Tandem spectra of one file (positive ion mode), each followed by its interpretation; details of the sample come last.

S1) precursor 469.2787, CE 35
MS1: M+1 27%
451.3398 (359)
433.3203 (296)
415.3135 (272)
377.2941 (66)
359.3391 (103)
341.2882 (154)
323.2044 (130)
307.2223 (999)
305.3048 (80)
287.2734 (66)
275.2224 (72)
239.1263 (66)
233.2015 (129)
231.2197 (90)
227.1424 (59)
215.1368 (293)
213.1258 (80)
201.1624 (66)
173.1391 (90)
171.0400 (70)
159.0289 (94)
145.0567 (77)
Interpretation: Small ions: 173.1391 C7H17N4O+, 171.0400 C6H7N2O4+, 159.0289 C6H7O5+. Formula: undetermined. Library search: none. Retention time: 72.6 min.

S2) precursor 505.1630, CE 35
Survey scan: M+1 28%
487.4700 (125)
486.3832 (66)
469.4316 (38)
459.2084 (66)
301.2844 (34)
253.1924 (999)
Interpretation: Formula candidates: C25H30O9P+ 0.13. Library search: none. Retention time: 73.3 min.

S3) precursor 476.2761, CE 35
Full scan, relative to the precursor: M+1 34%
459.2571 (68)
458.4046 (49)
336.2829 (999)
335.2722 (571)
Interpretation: Formula candidates: C23H43NO7P+ 0.49. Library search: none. Retention time: 73.5 min.

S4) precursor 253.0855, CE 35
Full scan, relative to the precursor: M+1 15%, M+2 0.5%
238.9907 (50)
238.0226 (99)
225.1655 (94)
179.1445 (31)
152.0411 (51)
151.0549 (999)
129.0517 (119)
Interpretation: Small ions: 151.0549 C12H7+. Formula candidates: C16H13O3+ 0.27. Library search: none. Retention time: 73.6 min.

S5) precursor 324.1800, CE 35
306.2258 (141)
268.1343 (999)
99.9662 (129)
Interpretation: Formula candidates: C17H26NO5+ 0.29. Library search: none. Retention time: 73.6 min.

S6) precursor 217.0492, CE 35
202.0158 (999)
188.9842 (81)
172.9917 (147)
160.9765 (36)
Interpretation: Tentative composition C12H9O4+. This scan alone may not settle the call. Much of the strong signal is not assigned to this ion. Retention time: 73.7 min.

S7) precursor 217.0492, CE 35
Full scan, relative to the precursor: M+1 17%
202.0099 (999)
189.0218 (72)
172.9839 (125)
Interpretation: Tentative composition C12H9O4+. This scan alone may not settle the call. Much of the strong signal is not assigned to this ion. Retention time: 73.7 min.

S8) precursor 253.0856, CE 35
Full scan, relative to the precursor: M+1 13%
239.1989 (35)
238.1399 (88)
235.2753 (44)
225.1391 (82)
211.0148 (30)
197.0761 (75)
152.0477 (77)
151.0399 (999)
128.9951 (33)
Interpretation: Tentative composition C16H13O3+. This scan alone may not settle the call. Confidence 0.76. Retention time: 74.3 min.
Annotated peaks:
m/z 151.0399 C8H7O3+ (loss of C8H6)

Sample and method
Listed for the study as a whole: Petroselinum crispum, blank sample
Instrument: LTQ-FT (Thermo Fisher Scientific)
This injection: cultivar: Paramount; treatment: cultivation shelf grown; tissue: shoot; organism: Petroselinum crispum
Dataset: LC-MS analysis of parsley
